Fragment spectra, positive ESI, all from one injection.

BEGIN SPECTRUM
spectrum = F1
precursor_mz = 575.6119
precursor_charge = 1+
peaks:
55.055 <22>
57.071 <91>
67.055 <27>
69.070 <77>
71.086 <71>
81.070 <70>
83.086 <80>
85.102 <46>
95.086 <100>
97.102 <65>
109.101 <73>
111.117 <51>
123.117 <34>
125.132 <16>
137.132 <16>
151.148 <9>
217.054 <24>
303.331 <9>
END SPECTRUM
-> Tentative composition C40H79O+. Confidence 0.81. Retention 844 s.
Assigned peaks: 55.055 = C4H7+ | 57.071 = C4H9+ | 67.055 = C5H7+ | 69.070 = C5H9+ | 71.086 = C5H11+ | 81.070 = C6H9+ | 83.086 = C6H11+ | 85.102 = C6H13+ | 95.086 = C7H11+ | 97.102 = C7H13+ | 109.101 = C8H13+ | 111.117 = C8H15+ | 123.117 = C9H15+ | 125.132 = C9H17+ | 137.132 = C10H17+ | 151.148 = C11H19+

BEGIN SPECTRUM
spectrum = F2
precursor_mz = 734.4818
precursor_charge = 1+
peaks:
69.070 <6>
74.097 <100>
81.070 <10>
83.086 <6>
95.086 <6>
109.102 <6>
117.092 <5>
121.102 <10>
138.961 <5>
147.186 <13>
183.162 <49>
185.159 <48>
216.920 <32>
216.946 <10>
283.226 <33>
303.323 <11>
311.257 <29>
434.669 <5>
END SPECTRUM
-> By mass alone: 121.102 C9H13+, 109.102 C8H13+, 95.086 C7H11+, 83.086 C6H11+, 81.070 C6H9+, 74.097 C4H12N+, 69.070 C5H9+. Retention 837 s.

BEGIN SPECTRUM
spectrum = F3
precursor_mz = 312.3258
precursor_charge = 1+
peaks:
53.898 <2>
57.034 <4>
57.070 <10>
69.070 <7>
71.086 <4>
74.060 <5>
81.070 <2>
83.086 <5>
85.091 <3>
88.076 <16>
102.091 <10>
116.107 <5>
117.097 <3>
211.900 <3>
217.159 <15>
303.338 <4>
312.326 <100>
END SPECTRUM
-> [M+H]+ of C20H41NO; a weak lead is Icosanamide, CCCCCCCCCCCCCCCCCCCC(N)=O or something close to it. Class: Fatty Acyls. Confidence 0.52. Retention 837 s.
Assigned peaks: 57.034 = C3H5O+ | 57.070 = C4H9+ | 69.070 = C5H9+ | 71.086 = C5H11+ | 74.060 = C3H8NO+ | 81.070 = C6H9+ | 83.086 = C6H11+ | 88.076 = C4H10NO+ | 102.091 = C5H12NO+ | 116.107 = C6H14NO+ | 312.326 = C20H42NO+ (precursor)
Ranked candidates for C20H41NO [M+H]+: 0.35 Icosanamide, CCCCCCCCCCCCCCCCCCCC(N)=O | 0.65 other

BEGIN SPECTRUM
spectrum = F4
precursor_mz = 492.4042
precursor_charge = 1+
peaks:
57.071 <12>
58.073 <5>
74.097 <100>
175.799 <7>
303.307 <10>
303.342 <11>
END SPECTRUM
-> Tentative formulas, best first: C30H54NO4+ (score 0.46, explains 40%). By mass alone: 74.097 C4H12N+. Retention 828 s.

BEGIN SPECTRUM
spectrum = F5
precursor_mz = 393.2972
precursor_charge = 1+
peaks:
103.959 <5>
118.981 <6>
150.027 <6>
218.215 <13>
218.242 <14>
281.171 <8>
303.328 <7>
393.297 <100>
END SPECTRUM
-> Ion formula C22H42NaO4+; adduct and structure open. This ion alone may not settle the call. Retention 818 s.

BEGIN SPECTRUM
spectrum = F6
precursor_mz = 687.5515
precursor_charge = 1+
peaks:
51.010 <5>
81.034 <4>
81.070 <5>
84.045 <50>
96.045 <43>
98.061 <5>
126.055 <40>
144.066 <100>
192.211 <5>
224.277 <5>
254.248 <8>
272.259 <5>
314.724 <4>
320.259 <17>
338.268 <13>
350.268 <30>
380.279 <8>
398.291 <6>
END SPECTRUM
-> Likely formula C38H74N2O8 ([M+H]+, ion C38H75N2O8+). Confidence 0.81. Retention 820 s.
Assigned peaks: 81.034 = C5H5O+ | 81.070 = C6H9+ | 84.045 = C4H6NO+ | 96.045 = C5H6NO+ | 98.061 = C5H8NO+ | 126.055 = C6H8NO2+ | 144.066 = C6H10NO3+ | 254.248 = C16H32NO+ | 272.259 = C16H34NO2+ | 320.259 = C20H34NO2+ | 398.291 = C22H40NO5+
Ranked candidates for C38H74N2O8 [M+H]+: 0.06 CC(C)CCCCCCCCCCC(O)CC(=O)NC1C(O)OC(CO)C(O)C1NC(=O)CC(O)CCCCCCCCCCC(C)C (in silico) | 0.05 CCCCCCCCCCCCCC(O)CC(=O)NC1C(O)OC(CO)C(O)C1NC(=O)CC(O)CCCCCCCCCCCCC (in silico) | 0.89 other

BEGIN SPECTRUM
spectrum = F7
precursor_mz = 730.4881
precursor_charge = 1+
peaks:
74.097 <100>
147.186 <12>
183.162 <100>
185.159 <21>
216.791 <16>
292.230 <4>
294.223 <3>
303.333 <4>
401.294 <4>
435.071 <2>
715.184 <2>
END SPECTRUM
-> Tentative formulas, best first: C42H68NO9+ (score 0.49, explains 52%). By mass alone: 74.097 C4H12N+. Retention 836 s.

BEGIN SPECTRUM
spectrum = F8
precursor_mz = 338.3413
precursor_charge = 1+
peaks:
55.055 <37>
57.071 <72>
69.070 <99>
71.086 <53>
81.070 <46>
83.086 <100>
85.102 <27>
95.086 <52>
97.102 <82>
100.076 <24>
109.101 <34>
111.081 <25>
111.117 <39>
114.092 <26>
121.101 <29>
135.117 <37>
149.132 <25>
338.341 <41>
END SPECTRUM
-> Likely formula C22H43NO ([M+H]+, ion C22H44NO+). Class: Fatty Acyls. Confidence 0.94. Retention 835 s.
Assigned peaks: 55.055 = C4H7+ | 57.071 = C4H9+ | 69.070 = C5H9+ | 71.086 = C5H11+ | 81.070 = C6H9+ | 83.086 = C6H11+ | 85.102 = C6H13+ | 95.086 = C7H11+ | 97.102 = C7H13+ | 100.076 = C5H10NO+ | 109.101 = C8H13+ | 111.081 = C7H11O+ | 111.117 = C8H15+ | 114.092 = C6H12NO+ | 121.101 = C9H13+ | 135.117 = C10H15+ | 149.132 = C11H17+ | 338.341 = C22H44NO+ (precursor)

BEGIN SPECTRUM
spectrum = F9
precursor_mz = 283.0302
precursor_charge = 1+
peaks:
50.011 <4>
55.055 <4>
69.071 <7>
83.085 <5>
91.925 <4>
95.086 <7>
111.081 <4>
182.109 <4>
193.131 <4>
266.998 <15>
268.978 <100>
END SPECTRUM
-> Reads as inorganic or metal-containing ion. This scan alone may not settle the call. Confidence 0.78. Retention 826 s.

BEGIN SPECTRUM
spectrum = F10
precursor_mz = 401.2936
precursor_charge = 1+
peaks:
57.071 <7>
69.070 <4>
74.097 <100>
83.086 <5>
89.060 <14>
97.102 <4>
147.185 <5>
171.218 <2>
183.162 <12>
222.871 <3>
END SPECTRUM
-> By mass alone: 89.060 C4H9O2+, 83.086 C6H11+, 74.097 C4H12N+. Retention 807 s.

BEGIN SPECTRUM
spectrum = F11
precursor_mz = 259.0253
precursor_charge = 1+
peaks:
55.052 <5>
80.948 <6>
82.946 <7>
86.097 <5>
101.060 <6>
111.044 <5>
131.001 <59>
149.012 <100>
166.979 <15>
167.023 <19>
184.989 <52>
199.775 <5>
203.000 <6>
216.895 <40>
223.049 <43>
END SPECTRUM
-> Reads as metal adduct ion. Confidence 0.63. Retention 829 s.

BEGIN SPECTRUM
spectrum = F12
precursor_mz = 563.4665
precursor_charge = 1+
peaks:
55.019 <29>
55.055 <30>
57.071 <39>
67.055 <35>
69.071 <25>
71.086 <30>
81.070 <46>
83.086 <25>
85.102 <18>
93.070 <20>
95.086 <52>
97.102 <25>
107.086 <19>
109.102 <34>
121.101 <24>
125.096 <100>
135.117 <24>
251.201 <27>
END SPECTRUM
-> Tentative composition C35H63O5+. Retention 832 s.
Assigned peaks: 55.019 = C3H3O+ | 55.055 = C4H7+ | 57.071 = C4H9+ | 67.055 = C5H7+ | 69.071 = C5H9+ | 71.086 = C5H11+ | 81.070 = C6H9+ | 83.086 = C6H11+ | 85.102 = C6H13+ | 93.070 = C7H9+ | 95.086 = C7H11+ | 97.102 = C7H13+ | 107.086 = C8H11+ | 109.102 = C8H13+ | 121.101 = C9H13+ | 125.096 = C8H13O+ | 135.117 = C10H15+ | 251.201 = C16H27O2+

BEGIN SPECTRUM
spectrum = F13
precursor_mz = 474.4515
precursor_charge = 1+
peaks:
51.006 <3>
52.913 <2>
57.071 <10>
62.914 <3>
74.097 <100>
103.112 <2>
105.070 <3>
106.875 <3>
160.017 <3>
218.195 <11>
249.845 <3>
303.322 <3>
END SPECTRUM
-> Tentative formulas, best first: C28H60NO4+ (score 0.57, explains 37%). Assuming C28H60NO4+: peaks explained: 74.097 C4H12N+, 57.071 C4H9+. Retention 808 s.

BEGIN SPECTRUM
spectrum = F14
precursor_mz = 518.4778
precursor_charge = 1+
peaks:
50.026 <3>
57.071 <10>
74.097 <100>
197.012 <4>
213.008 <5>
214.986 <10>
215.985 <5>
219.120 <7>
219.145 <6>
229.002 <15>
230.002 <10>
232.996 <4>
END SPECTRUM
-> Tentative formulas, best first: C30H64NO5+ (score 0.34, explains 36%). By mass alone: 74.097 C4H12N+. Retention 807 s.

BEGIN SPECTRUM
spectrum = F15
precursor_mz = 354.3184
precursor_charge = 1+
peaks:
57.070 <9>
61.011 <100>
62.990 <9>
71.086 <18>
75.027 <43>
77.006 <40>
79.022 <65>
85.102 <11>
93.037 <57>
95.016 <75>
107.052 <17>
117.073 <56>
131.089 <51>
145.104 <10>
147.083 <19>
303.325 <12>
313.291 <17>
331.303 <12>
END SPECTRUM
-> By mass alone: 85.102 C6H13+, 71.086 C5H11+. Retention 810 s.

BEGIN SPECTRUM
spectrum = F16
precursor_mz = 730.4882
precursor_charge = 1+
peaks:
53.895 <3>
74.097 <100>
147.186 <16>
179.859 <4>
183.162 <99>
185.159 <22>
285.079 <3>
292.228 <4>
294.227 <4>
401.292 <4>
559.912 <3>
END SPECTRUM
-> Tentative formulas, best first: C42H68NO9+ (score 0.44, explains 57%). By mass alone: 74.097 C4H12N+. Retention 813 s.

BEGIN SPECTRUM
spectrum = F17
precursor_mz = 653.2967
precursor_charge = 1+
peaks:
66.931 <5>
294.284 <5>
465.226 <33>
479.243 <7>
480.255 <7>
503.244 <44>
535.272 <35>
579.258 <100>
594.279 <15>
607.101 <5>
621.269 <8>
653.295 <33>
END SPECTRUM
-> Likely formula C37H40N4O7 ([M+H]+, ion C37H41N4O7+). Retention 817 s.

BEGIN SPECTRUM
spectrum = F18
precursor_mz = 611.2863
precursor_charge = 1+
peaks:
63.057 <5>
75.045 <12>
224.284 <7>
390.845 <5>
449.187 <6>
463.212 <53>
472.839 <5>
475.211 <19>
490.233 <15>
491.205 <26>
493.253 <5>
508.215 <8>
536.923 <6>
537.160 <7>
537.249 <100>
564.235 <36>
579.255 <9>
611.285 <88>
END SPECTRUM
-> Likely formula C35H38N4O6 ([M+H]+, ion C35H39N4O6+). Retention 805 s.

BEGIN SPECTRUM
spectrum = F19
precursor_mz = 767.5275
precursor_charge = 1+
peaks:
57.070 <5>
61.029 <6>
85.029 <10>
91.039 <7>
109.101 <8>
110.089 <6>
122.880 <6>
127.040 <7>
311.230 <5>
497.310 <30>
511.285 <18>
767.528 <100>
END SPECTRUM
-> By mass alone: 127.040 C6H7O3+, 109.101 C8H13+, 91.039 C3H7O3+, 85.029 C4H5O2+, 57.070 C4H9+. Retention 823 s.

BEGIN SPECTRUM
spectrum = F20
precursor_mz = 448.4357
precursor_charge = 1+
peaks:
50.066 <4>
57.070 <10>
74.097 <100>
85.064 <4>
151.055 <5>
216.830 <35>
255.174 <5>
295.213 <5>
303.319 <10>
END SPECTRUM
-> By mass alone: 74.097 C4H12N+, 57.070 C4H9+. Retention 805 s.

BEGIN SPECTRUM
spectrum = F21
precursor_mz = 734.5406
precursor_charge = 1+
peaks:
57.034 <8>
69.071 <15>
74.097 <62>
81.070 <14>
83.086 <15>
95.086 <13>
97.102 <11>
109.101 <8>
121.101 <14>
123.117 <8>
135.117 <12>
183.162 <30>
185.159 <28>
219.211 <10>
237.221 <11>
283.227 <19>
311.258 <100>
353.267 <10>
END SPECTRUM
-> By mass alone: 135.117 C10H15+, 123.117 C9H15+, 121.101 C9H13+, 109.101 C8H13+, 97.102 C7H13+, 95.086 C7H11+, 83.086 C6H11+, 81.070 C6H9+, 74.097 C4H12N+. Retention 832 s.

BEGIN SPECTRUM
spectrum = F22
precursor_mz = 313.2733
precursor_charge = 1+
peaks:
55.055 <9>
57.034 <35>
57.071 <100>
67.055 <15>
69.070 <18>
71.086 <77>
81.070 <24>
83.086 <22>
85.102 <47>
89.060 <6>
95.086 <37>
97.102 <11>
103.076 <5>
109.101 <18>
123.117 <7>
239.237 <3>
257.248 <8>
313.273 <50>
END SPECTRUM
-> Likely the lipid MG 16:0 (C19H38O4, [M+H-H2O]+). Confidence 0.84. Retention 843 s.
Assigned peaks: 55.055 = C4H7+ | 57.034 = C3H5O+ | 57.071 = C4H9+ | 67.055 = C5H7+ | 69.070 = C5H9+ | 71.086 = C5H11+ | 81.070 = C6H9+ | 83.086 = C6H11+ | 85.102 = C6H13+ | 95.086 = C7H11+ | 97.102 = C7H13+ | 103.076 = C5H11O2+ | 109.101 = C8H13+ | 123.117 = C9H15+ | 257.248 = C16H33O2+ (C3H4O lost) | 313.273 = C19H37O3+ (precursor)

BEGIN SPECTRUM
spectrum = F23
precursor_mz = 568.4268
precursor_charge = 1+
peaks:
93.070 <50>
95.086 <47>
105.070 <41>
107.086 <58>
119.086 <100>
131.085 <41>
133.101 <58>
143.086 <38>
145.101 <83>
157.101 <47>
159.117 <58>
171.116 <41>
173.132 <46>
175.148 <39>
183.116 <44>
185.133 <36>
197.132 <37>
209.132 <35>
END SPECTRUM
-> By mass alone: 159.117 C12H15+, 157.101 C12H13+, 143.086 C11H11+, 133.101 C10H13+, 131.085 C10H11+, 119.086 C9H11+, 107.086 C8H11+, 105.070 C8H9+, 95.086 C7H11+, 93.070 C7H9+. Retention 827 s.

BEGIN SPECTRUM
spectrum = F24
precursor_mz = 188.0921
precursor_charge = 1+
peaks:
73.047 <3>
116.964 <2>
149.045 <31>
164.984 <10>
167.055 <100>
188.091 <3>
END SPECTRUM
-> Reads as siloxane background ion. Confidence 0.95. Retention 813 s.

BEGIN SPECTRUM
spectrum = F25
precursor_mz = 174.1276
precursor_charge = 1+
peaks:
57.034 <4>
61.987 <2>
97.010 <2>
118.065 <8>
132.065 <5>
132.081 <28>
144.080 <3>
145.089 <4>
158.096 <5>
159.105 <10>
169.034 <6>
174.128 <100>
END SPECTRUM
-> Likely 2,2,4-Trimethyl-1,2-dihydroquinoline, CC1=CC(C)(C)Nc2ccccc21 (C12H15N, [M+H]+). Class: Quinolines and derivatives. Confidence 0.83. Retention 823 s.
Assigned peaks: 118.065 = C8H8N+ (C4H8 lost) | 132.081 = C9H10N+ (C3H6 lost) | 144.080 = C10H10N+ (C2H6 lost) | 145.089 = C10H11N+• | 158.096 = C11H12N+ (CH4 lost) | 159.105 = C11H13N+• | 174.128 = C12H16N+ (precursor)
Ranked candidates for C12H15N [M+H]+: 0.83 2,2,4-Trimethyl-1,2-dihydroquinoline, CC1=CC(C)(C)Nc2ccccc21 | 0.17 other

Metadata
Organism: Synechococcus elongatus
Instrument: Q Exactive HF
Preparation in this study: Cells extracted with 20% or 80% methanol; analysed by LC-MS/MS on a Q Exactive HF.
Genotype: cutA knockout
Extract: 80% methanol
Strain: PCC 7942
Data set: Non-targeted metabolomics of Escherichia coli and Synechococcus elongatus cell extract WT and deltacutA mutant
Keywords: CutA, PII-like
